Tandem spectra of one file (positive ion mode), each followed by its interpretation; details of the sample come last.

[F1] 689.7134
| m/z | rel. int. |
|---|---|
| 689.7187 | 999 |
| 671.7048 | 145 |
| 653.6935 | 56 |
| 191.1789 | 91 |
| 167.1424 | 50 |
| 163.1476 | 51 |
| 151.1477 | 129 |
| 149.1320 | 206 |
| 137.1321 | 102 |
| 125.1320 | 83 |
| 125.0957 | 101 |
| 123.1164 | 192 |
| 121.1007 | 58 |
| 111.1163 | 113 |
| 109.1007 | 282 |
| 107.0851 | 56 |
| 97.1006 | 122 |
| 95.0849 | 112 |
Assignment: Ion formula probably C47H93O2+. This scan alone may not settle the call. Observed at 4202 s.
Peaks: m/z 689.7187 C47H93O2+ precursor | m/z 671.7048 C47H91O+ loss of H2O | m/z 653.6935 C47H89+ loss of 2 H2O | m/z 191.1789 C14H23+ | m/z 167.1424 C11H19O+ | m/z 163.1476 C12H19+ | m/z 151.1477 C11H19+ | m/z 149.1320 C11H17+ | m/z 137.1321 C10H17+ | m/z 125.1320 C9H17+ | m/z 125.0957 C8H13O+ | m/z 123.1164 C9H15+ | m/z 121.1007 C9H13+ | m/z 111.1163 C8H15+ | m/z 109.1007 C8H13+ | m/z 107.0851 C8H11+ | m/z 97.1006 C7H13+ | m/z 95.0849 C7H11+

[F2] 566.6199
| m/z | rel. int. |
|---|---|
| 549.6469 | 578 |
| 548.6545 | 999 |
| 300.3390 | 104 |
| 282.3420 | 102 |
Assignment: Composition C38H80NO+; not identified further. This scan alone may not settle the call. Observed at 4204 s.

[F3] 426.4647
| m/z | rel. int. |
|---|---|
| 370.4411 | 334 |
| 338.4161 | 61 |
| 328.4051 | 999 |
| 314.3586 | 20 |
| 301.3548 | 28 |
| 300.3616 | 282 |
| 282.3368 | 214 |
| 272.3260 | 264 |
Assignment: Composition C28H60NO+; not identified further. This scan alone may not settle the call. Observed at 4205 s.

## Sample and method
Organism: Homo sapiens
Acquired on: LTQ Orbitrap Velos
Method: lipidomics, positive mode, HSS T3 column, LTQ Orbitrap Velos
Treatment: mock infection
Material: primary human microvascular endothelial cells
Time: 36 h
Extract: MPLEx chloroform phase (lipids)
Study: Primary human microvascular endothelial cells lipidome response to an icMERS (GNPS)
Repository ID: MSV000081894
